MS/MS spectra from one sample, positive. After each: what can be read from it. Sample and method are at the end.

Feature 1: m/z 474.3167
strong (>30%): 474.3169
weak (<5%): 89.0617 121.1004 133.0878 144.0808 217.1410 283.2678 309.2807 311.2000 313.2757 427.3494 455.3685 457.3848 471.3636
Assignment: Low-mass fragments fit 144.0808 C10H10N+, 121.1004 C9H13+. Formula: undetermined. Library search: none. Elutes at 455 s.

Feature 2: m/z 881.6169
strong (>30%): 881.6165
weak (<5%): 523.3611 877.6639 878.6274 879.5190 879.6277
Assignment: Best ion formula, uncertain: C44H90NaO15+. Another ion of the same compound would help confirm this. Elutes at 456 s.

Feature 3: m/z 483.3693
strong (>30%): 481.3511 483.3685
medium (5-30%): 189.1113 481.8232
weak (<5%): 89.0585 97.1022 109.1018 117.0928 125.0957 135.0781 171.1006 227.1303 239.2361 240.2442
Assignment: Best ion formula, uncertain: C28H51O6+. This scan alone may not settle the call. Elutes at 456 s.

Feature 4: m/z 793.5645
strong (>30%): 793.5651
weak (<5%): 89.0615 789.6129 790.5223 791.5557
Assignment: Best ion formula, uncertain: C40H82NaO13+. Another ion of the same compound would help confirm this. Elutes at 457 s.

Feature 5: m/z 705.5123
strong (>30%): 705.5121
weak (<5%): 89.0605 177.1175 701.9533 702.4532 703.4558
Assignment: Best ion formula, uncertain: C36H74NaO11+. Another ion of the same compound would help confirm this. Elutes at 458 s.

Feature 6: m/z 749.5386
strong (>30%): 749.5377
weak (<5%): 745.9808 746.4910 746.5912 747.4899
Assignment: Best ion formula, uncertain: C38H78NaO12+. Another ion of the same compound would help confirm this. Elutes at 458 s.

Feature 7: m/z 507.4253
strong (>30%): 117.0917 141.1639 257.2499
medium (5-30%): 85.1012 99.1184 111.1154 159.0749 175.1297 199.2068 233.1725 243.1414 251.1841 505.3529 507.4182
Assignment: Best ion formula, uncertain: C28H59O7+. This scan alone may not settle the call. Elutes at 458 s.

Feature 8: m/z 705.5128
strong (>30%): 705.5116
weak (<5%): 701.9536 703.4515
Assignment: Best ion formula, uncertain: C36H74NaO11+. Another ion of the same compound would help confirm this. Elutes at 459 s.

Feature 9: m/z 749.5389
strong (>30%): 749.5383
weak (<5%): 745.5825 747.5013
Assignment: Best ion formula, uncertain: C38H78NaO12+. Another ion of the same compound would help confirm this. Elutes at 459 s.

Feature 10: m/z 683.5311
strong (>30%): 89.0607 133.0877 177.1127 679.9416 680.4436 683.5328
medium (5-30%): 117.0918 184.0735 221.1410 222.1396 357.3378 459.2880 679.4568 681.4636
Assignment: C36H75O11+; most likely C36H74O11 as [M+H]+. No structure assigned. Elutes at 459 s.

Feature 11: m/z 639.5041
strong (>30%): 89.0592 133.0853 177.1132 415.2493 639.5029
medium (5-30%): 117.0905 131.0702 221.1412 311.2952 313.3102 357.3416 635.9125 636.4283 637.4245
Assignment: Best ion formula, uncertain: C34H71O10+. This scan alone may not settle the call. Elutes at 460 s.

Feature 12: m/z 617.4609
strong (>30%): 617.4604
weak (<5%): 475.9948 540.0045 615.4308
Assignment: Best ion formula, uncertain: C32H66NaO9+. Another ion of the same compound would help confirm this. Elutes at 461 s.

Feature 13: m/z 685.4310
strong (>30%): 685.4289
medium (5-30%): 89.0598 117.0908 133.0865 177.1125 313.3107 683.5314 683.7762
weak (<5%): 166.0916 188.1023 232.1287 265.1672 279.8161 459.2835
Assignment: Low-mass fragments fit 117.0908 C6H13O2+, 89.0598 C4H9O2+. Possible markers: 89.0598 (polyethylene glycol unit). Formula: undetermined. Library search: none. Elutes at 461 s.

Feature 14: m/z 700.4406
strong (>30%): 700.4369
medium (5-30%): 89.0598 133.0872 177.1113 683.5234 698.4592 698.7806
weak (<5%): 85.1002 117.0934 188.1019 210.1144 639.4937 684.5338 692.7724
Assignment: Low-mass fragments fit 89.0598 C4H9O2+. Possible markers: 89.0598 (polyethylene glycol unit). Formula: undetermined. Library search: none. Elutes at 461 s.

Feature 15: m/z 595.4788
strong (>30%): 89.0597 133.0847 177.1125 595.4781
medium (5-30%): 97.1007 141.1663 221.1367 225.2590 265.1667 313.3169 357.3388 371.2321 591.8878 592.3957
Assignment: C32H67O9+; most likely C32H66O9 as [M+H]+. No structure assigned. This scan alone may not settle the call. Elutes at 462 s.
Structure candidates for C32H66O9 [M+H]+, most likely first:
0.31 CCCCCCCCCCCCCCCCOCCOCCOCCOCCOCCOCCOCCOCCO
0.04 CC(C)(C)OCCCCCCCCCCCCCCOCCOCCOCCOCCOCCOCCOCCO
0.65 none of these
Peaks:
m/z 97.1007 C7H13+
m/z 595.4781 C32H67O9+ (precursor)

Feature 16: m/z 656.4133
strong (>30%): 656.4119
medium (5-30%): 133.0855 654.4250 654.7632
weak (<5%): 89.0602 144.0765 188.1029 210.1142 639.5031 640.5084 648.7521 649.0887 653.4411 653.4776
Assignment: Low-mass fragments fit 144.0765 C5H10N3O2+, 133.0855 C6H13O3+, 89.0602 C4H9O2+. Possible markers: 133.0855 (polyethylene glycol unit), 89.0602 (polyethylene glycol unit). Formula: undetermined. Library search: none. Elutes at 463 s.

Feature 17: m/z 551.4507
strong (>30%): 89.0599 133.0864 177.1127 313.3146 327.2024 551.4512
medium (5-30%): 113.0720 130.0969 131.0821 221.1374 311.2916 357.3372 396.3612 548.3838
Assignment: Ion formula C30H63O8+; adduct and structure open. This scan alone may not settle the call. Elutes at 464 s.

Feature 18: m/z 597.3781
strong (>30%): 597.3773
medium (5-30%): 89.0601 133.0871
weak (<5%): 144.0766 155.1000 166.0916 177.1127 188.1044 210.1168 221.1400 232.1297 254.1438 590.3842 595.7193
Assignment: Low-mass fragments fit 144.0766 C5H10N3O2+, 89.0601 C4H9O2+. Possible markers: 89.0601 (polyethylene glycol unit). Formula: undetermined. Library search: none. Elutes at 467 s.

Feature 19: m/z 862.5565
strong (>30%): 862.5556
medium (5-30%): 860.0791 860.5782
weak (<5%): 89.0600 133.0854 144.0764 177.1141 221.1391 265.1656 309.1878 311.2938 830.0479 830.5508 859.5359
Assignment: Low-mass fragments fit 144.0764 C5H10N3O2+, 89.0600 C4H9O2+. Formula: undetermined. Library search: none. Elutes at 468 s.

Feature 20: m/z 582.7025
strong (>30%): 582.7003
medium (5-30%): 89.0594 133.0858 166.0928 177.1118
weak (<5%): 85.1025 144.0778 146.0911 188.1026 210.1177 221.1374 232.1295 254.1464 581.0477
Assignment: Low-mass fragments fit 133.0858 C6H13O3+, 89.0594 C4H9O2+. Possible markers: 133.0858 (polyethylene glycol unit), 89.0594 (polyethylene glycol unit). Formula: undetermined. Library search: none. Elutes at 468 s.

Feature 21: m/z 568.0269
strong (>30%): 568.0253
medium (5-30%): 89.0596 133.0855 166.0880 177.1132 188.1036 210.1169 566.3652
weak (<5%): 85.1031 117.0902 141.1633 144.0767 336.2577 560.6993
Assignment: Low-mass fragments fit 141.1633 C10H21+, 133.0855 C6H13O3+, 89.0596 C4H9O2+. Possible markers: 133.0855 (polyethylene glycol unit), 89.0596 (polyethylene glycol unit). Formula: undetermined. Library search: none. Elutes at 469 s.

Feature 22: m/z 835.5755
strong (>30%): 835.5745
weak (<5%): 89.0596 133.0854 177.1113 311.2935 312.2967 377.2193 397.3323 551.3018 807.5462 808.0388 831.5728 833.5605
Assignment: Best ion formula, uncertain: C42H84NaO14+. Another ion of the same compound would help confirm this. Elutes at 470 s.
Peaks:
m/z 89.0596 C4H9O2+
m/z 133.0854 C6H13O3+
m/z 177.1113 C8H17O4+
m/z 311.2935 C20H39O2+
m/z 397.3323 C24H45O4+
m/z 551.3018 C24H48NaO12+
m/z 807.5462 C40H80NaO14+ loss of C2H4
m/z 835.5745 C42H84NaO14+ (precursor)

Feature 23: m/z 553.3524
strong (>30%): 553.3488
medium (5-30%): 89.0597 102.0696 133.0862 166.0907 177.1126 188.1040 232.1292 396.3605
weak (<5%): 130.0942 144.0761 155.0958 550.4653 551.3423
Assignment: Best ion formula, uncertain: C32H50NaO6+. This scan alone may not settle the call. Elutes at 470 s.

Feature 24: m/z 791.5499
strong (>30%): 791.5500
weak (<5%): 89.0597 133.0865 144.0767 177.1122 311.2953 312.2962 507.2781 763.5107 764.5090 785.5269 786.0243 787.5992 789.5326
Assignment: Best ion formula, uncertain: C40H80NaO13+. Elutes at 471 s.

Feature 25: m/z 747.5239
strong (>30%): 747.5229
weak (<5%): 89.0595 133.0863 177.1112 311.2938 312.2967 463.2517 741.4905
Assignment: Best ion formula, uncertain: C38H76NaO12+. Elutes at 471 s.
Structure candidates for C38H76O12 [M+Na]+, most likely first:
0.48 CCCCCCCCCCCCCCCCCC(=O)OCCOCCOCCOCCOCCOCCOCCOCCOCCOCCO
0.52 none of these
Peaks:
m/z 89.0595 C4H9O2+
m/z 133.0863 C6H13O3+
m/z 177.1112 C8H17O4+
m/z 311.2938 C20H39O2+
m/z 463.2517 C20H40NaO10+
m/z 747.5229 C38H76NaO12+ (precursor)

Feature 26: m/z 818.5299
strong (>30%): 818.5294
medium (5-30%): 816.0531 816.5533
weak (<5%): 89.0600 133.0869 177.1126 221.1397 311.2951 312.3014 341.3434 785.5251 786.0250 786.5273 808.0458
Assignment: Best ion formula, uncertain: C46H77NO9P+. This scan alone may not settle the call. Elutes at 472 s.

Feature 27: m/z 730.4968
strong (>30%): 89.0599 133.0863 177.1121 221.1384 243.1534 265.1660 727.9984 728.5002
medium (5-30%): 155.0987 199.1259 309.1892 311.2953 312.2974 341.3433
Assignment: Low-mass fragments fit 133.0863 C6H13O3+, 89.0599 C4H9O2+. Possible markers: 133.0863 (polyethylene glycol unit), 89.0599 (polyethylene glycol unit). Formula: undetermined. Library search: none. Elutes at 472 s.

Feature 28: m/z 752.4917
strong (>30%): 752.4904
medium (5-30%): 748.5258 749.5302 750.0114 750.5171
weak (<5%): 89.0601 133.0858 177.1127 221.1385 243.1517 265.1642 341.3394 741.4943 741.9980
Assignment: Low-mass fragments fit 133.0858 C6H13O3+, 89.0601 C4H9O2+. Possible markers: 133.0858 (polyethylene glycol unit), 89.0601 (polyethylene glycol unit). Formula: undetermined. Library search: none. Elutes at 473 s.

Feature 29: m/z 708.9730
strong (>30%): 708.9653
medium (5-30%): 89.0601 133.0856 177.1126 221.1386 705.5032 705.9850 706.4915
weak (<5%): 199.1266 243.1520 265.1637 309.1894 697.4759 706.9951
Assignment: Low-mass fragments fit 133.0856 C6H13O3+, 89.0601 C4H9O2+. Possible markers: 133.0856 (polyethylene glycol unit), 89.0601 (polyethylene glycol unit). Formula: undetermined. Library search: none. Elutes at 474 s.
